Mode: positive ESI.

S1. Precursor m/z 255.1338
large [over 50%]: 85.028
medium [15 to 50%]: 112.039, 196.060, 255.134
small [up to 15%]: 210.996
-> Likely formula C12H18N2O4 ([M+H]+, ion C12H19N2O4+). Estimated probability 0.84. Elutes at 40 s.
Peak assignments: 85.028 C4H5O2+; 112.039 C5H6NO2+; 196.060 C9H10NO4+ (loss of C3H9N); 255.134 C12H19N2O4+ (precursor)

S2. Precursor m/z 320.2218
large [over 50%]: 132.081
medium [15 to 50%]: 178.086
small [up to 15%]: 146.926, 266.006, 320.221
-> Likely formula C19H29NO3 ([M+H]+, ion C19H30NO3+). Estimated probability 0.87. Elutes at 260 s.
Peak assignments: 132.081 C9H10N+; 178.086 C10H12NO2+; 320.221 C19H30NO3+ (precursor)

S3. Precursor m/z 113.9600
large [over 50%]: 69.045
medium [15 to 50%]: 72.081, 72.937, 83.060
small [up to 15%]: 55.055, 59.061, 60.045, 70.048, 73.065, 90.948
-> Unassigned. Elutes at 706 s.

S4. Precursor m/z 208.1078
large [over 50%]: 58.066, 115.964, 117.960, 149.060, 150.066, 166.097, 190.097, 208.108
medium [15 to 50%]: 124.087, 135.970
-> Tentative composition C10H14N3O2+. Estimated probability 0.52. Elutes at 707 s.
Peak assignments: 58.066 C3H8N+; 124.087 C6H10N3+ (loss of C4H4O2); 149.060 C9H9O2+ (loss of CH5N3); 150.066 C7H8N3O+ (loss of C3H6O); 166.097 C8H12N3O+ (loss of C2H2O); 190.097 C10H12N3O+ (loss of H2O); 208.108 C10H14N3O2+ (precursor)

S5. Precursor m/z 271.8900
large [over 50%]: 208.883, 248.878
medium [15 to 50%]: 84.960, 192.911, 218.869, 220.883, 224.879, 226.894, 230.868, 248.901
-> Reads as inorganic or metal-containing ion. Estimated probability 0.80. Elutes at 713 s.

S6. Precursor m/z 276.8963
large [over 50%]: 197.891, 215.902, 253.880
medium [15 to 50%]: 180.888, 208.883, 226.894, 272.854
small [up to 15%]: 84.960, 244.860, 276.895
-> Reads as inorganic or metal-containing ion. Estimated probability 0.80. Elutes at 719 s.

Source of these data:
Organism or sample type: Rattus norvegicus
Mass spectrometer: Q Exactive
Preparation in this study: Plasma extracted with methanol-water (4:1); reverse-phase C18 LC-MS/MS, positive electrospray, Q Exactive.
Run details: time: day 60; material: blood plasma; extract: methanol-water (4:1); latitude and longitude as deposited: 40.10 N, 102.50 W; method: C18 reverse phase, positive mode, Q Exactive; treatment: control diet; light cycle: circadian disruption; strain: Sprague-Dawley
Study: ONR Primary - Rat - plasma
